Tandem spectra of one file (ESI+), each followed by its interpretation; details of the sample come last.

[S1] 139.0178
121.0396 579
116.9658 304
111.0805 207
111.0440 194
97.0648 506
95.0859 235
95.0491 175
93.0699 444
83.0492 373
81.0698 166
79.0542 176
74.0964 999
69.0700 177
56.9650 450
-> No annotation. Retention time: 4.7 min.

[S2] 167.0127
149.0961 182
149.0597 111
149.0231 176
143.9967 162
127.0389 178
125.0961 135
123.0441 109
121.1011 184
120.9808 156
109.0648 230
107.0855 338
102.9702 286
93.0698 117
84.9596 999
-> Likely inorganic or metal-containing ion. A better scan would help confirm this. (p = 0.78). Retention time: 4.7 min.

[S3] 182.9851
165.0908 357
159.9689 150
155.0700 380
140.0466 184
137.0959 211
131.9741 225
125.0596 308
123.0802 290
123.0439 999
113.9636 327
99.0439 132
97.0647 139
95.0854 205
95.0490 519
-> Probably not a sample metabolite as such: iron adduct ion, FeC5H7N2O2+. A better scan would help confirm this. (p = 0.92). Retention time: 4.9 min.

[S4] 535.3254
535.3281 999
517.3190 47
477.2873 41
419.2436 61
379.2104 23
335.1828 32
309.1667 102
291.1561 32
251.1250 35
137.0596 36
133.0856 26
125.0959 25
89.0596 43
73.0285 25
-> By mass alone: 137.0596 C8H9O2+, 133.0856 C6H13O3+, 125.0959 C8H13O+, 89.0596 C4H9O2+, 73.0285 C3H5O2+. Retention time: 4.8 min.

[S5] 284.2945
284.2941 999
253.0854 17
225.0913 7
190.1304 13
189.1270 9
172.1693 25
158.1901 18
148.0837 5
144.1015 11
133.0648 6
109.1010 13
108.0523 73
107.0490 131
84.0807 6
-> Likely formula C18H38NO ([M]+, ion C18H38NO+). Retention time: 4.8 min.

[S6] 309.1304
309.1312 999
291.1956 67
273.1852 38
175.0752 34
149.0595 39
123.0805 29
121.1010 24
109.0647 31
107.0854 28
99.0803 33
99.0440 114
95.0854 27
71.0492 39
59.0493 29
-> [M+Na]+ of C14H22O6; best candidate, uncertain: C=C(C)C(=O)OCCOCCOCCOC(=O)C(=C)C. This ion alone may not settle the call. (p = 0.59). Retention time: 4.7 min.
Fragment ions: 309.1312: C14H22NaO6+ (precursor); 175.0752: C11H11O2+; 149.0595: C9H9O2+; 123.0805: C8H11O+; 121.1010: C9H13+; 109.0647: C7H9O+; 107.0854: C8H11+; 99.0803: C6H11O+; 99.0440: C5H7O2+; 95.0854: C7H11+; 71.0492: C4H7O+; 59.0493: C3H7O+

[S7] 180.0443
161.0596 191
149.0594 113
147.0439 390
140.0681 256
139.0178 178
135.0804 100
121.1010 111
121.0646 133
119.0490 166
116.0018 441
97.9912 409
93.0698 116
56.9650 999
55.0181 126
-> By mass alone: 55.0181 C3H3O+. Retention time: 4.8 min.

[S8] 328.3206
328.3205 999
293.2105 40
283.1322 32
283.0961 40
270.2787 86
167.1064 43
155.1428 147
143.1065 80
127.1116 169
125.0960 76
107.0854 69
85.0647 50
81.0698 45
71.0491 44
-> Ion formula probably C20H42NO2+. (p = 0.76). Retention time: 4.9 min.
Fragment ions: 328.3205: C20H42NO2+ (precursor); 270.2787: C17H36NO+ (C3H6O lost); 155.1428: C10H19O+; 143.1065: C8H15O2+; 127.1116: C8H15O+; 125.0960: C8H13O+; 107.0854: C8H11+; 85.0647: C5H9O+; 81.0698: C6H9+; 71.0491: C4H7O+

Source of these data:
Source given for the study: built environment
Instrument: Q Exactive
Setting: research building
Method: C18 positive ESI Q Exactive Plus
Surface location: floor_lab
Extract: 50% ethanol
Material: cloth surface swab
Project: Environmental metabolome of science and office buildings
Keywords: built environment
MassIVE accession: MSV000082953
